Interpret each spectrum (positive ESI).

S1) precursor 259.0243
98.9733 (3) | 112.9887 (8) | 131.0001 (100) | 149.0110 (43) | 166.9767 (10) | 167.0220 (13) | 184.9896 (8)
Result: Likely metal adduct ion. Estimated probability 0.82. Retention 34 s.

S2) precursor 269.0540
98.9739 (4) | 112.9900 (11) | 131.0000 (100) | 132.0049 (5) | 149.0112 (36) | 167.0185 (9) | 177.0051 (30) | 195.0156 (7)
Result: Likely metal adduct ion. Estimated probability 0.70. Retention 166 s.

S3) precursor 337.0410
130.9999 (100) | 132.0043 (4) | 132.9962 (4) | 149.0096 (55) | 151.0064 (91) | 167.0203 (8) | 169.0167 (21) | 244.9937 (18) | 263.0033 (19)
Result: Likely metal adduct ion. Estimated probability 0.69. Retention 308 s.

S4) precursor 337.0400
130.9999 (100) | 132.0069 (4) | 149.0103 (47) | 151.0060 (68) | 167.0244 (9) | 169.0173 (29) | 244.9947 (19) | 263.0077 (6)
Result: Likely metal adduct ion. Estimated probability 0.69. Retention 341 s.

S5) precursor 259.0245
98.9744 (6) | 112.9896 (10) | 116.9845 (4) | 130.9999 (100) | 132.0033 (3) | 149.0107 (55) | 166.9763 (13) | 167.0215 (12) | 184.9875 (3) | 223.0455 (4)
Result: Likely metal adduct ion. Estimated probability 0.82. Retention 353 s.

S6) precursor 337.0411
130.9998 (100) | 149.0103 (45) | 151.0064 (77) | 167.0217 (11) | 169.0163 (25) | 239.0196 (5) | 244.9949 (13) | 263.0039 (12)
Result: Likely metal adduct ion. Estimated probability 0.69. Retention 6 s.

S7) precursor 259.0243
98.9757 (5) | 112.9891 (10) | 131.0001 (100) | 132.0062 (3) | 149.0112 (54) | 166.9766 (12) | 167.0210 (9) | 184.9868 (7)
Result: Likely metal adduct ion. Estimated probability 0.82. Retention 260 s.

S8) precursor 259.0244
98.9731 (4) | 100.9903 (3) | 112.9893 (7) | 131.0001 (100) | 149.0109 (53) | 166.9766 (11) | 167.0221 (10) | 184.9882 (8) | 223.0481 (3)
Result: Likely metal adduct ion. Estimated probability 0.82. Retention 321 s.

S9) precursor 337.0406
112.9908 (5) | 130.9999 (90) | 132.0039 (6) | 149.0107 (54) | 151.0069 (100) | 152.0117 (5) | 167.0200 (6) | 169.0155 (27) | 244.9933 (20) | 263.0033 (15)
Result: Likely metal adduct ion. Estimated probability 0.69. Retention 174 s.

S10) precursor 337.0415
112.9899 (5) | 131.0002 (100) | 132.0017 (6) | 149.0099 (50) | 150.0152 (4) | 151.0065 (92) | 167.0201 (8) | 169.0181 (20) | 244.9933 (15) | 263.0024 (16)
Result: Likely metal adduct ion. Estimated probability 0.69. Retention 213 s.

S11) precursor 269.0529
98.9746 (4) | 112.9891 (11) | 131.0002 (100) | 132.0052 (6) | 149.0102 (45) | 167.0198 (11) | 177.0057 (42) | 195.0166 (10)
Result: Likely metal adduct ion. Estimated probability 0.70. Retention 101 s.

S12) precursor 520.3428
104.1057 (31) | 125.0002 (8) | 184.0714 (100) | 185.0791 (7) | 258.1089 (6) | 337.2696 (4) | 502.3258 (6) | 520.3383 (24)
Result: Likely formula C26H50NO7P ([M+H]+, ion C26H51NO7P+). Likely class: Glycerophospholipids. Estimated probability 0.98. Retention 376 s.
Fragment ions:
- 104.1057 C5H14NO+
- 184.0714 C5H15NO4P+
- 185.0791 C9H13O4+
- 337.2696 C21H37O3+ (loss of C5H14NO4P)
- 502.3258 C26H49NO6P+ (loss of H2O)
- 520.3383 C26H51NO7P+ precursor

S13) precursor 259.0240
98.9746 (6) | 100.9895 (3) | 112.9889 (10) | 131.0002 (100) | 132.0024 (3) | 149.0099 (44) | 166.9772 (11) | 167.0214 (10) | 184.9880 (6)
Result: Likely metal adduct ion. Estimated probability 0.82. Retention 229 s.

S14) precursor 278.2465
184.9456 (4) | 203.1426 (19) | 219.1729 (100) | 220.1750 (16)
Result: Tentative composition C18H32NO+. Likely class: Benzene and substituted derivatives. Estimated probability 0.86. Retention 279 s.
Fragment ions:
- 219.1729 C15H23O+ (loss of C3H9N)

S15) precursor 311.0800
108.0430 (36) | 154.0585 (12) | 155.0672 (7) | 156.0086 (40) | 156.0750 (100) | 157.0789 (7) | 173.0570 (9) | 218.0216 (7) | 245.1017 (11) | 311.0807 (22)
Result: [M+H]+ of C12H14N4O4S, probably Sulfadimethoxine, COc1cc(NS(=O)(=O)c2ccc(N)cc2)nc(OC)n1. Likely class: Benzene and substituted derivatives. Estimated probability 0.78. Retention 231 s.
Ranked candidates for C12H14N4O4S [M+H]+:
- Sulfadimethoxine, COc1cc(NS(=O)(=O)c2ccc(N)cc2)nc(OC)n1, p=0.78
- sulphamoprine, COc1cc(OC)nc(NS(=O)(=O)c2ccc(N)cc2)n1, p=0.09
- Sulfadoxine, COc1ncnc(NS(=O)(=O)c2ccc(N)cc2)c1OC, p=0.05
- something else, p=0.08
Fragment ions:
- 108.0430 C6H6NO+
- 154.0585 C6H8N3O2+ (loss of C6H7NO2S)
- 156.0750 C6H10N3O2+ (loss of C6H5NO2S)
- 218.0216 C6H8N3O4S+ (loss of C6H7N)
- 245.1017 C12H13N4O2+ (loss of H2O2S)
- 311.0807 C12H15N4O4S+ precursor

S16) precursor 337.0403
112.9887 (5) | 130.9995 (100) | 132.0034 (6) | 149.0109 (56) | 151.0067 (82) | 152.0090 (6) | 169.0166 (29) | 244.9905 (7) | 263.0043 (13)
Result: Likely metal adduct ion. Estimated probability 0.69. Retention 78 s.

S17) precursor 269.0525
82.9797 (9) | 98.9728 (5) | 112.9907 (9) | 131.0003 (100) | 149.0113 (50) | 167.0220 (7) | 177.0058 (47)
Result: Likely metal adduct ion. Estimated probability 0.70. Retention 197 s.

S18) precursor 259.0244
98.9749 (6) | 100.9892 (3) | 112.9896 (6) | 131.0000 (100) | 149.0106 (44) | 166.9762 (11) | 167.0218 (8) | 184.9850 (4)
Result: Likely metal adduct ion. Estimated probability 0.82. Retention 289 s.

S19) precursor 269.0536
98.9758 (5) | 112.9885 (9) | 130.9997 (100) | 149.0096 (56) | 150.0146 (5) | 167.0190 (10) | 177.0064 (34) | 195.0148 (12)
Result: Likely metal adduct ion. Estimated probability 0.70. Retention 8 s.

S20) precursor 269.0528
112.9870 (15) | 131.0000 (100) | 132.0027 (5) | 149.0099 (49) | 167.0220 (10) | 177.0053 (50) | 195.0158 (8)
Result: Likely metal adduct ion. Estimated probability 0.70. Retention 230 s.

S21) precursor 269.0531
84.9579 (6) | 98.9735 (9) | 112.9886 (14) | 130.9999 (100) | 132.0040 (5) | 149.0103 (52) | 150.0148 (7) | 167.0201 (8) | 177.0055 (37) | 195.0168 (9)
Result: Likely metal adduct ion. Estimated probability 0.70. Retention 70 s.

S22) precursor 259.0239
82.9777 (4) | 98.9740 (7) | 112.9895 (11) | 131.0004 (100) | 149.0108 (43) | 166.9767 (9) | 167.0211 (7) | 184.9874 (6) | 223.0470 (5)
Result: Likely metal adduct ion. Estimated probability 0.82. Retention 3 s.

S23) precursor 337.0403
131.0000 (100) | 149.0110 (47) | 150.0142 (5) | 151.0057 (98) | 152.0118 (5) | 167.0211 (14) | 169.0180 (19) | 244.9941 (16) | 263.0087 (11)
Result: Likely metal adduct ion. Estimated probability 0.69. Retention 143 s.

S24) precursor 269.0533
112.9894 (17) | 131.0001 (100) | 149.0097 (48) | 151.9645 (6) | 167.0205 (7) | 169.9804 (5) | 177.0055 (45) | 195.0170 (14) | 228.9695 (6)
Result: Likely metal adduct ion. Estimated probability 0.70. Retention 39 s.

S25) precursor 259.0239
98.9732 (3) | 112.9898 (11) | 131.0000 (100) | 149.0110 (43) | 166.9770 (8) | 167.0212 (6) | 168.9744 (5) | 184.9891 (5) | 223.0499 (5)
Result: Likely metal adduct ion. Estimated probability 0.82. Retention 71 s.

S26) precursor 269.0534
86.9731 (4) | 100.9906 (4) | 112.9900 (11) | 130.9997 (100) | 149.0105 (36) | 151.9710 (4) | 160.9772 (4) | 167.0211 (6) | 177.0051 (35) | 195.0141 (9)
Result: Likely metal adduct ion. Estimated probability 0.70. Retention 134 s.

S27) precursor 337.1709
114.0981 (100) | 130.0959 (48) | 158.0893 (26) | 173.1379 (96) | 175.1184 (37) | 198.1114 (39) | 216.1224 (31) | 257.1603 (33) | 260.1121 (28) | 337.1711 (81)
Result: Likely formula C12H24N4O7 ([M+H]+, ion C12H25N4O7+). A better scan would help confirm this. Estimated probability 0.89. Retention 16 s.
Ranked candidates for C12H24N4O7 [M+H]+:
- N2-Fructopyranosylarginine, N=C(N)NCCCC(NCC1(O)OCC(O)C(O)C1O)C(=O)O, p=0.14
- NC(N)=NCCCC(NC(C=O)C(O)C(O)C(O)CO)C(=O)O (in silico), p=0.06
- NC(N)=NCCCC(NC1C(O)OC(CO)C(O)C1O)C(=O)O, p=0.05
- NC(N)=NCCCC(NCC(=O)C(O)C(O)C(O)CO)C(=O)O, p=0.05
- something else, p=0.70
Fragment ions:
- 130.0959 C5H12N3O+
- 173.1379 C7H17N4O+ (loss of C5H8O6)
- 198.1114 C10H16NO3+ (loss of C2H9N3O4)
- 216.1224 C10H18NO4+ (loss of C2H7N3O3)
- 257.1603 C11H21N4O3+ (loss of CH4O4)
- 260.1121 C11H18NO6+ (loss of CH7N3O)
- 337.1711 C12H25N4O7+ precursor

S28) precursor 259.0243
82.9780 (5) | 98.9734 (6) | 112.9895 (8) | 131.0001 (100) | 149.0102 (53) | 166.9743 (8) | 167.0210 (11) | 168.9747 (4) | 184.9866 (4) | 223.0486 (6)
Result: Likely metal adduct ion. Estimated probability 0.82. Retention 198 s.

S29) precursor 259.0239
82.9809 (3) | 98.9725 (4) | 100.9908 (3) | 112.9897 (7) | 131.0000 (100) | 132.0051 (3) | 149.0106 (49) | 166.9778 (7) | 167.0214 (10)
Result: Likely metal adduct ion. Estimated probability 0.82. Retention 132 s.

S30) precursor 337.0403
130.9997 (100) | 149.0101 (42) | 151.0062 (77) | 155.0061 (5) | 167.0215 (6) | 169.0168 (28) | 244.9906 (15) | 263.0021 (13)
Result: Likely metal adduct ion. Estimated probability 0.69. Retention 246 s.

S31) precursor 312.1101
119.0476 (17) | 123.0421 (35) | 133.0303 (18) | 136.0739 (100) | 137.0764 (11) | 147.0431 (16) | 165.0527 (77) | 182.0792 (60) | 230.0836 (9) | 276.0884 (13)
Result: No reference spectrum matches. Formula candidates: C11H22NO7S+ (score 0.76, explains 90%). The first would be C11H21NO7S as [M+H]+. Assuming C11H22NO7S+: assigned ions: 276.0884 C11H18NO5S+, 230.0836 C10H16NO3S+, 182.0792 C9H12NO3+, 165.0527 C9H9O3+, 147.0431 C9H7O2+, 136.0739 C8H10NO+, 133.0303 C5H9O2S+, 123.0421 C7H7O2+, 119.0476 C8H7O+. Retention 20 s.

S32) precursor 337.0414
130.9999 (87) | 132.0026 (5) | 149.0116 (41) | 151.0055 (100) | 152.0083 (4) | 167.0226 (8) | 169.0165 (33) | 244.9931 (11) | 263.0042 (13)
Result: Likely metal adduct ion. Estimated probability 0.69. Retention 278 s.

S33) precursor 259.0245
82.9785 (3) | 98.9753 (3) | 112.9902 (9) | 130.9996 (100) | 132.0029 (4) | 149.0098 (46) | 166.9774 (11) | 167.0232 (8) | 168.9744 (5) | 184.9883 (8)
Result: Likely metal adduct ion. Estimated probability 0.82. Retention 165 s.

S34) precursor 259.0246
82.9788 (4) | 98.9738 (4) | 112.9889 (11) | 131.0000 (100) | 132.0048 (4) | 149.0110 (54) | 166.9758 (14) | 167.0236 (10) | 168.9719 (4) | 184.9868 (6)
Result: Likely metal adduct ion. Estimated probability 0.82. Retention 100 s.

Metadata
Sample origin: Mus musculus
Instrument: maXis
Study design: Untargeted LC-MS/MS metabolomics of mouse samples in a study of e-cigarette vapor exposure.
Extract: methanol
Method: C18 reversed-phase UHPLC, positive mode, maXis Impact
Data set: SEED - - E-cig
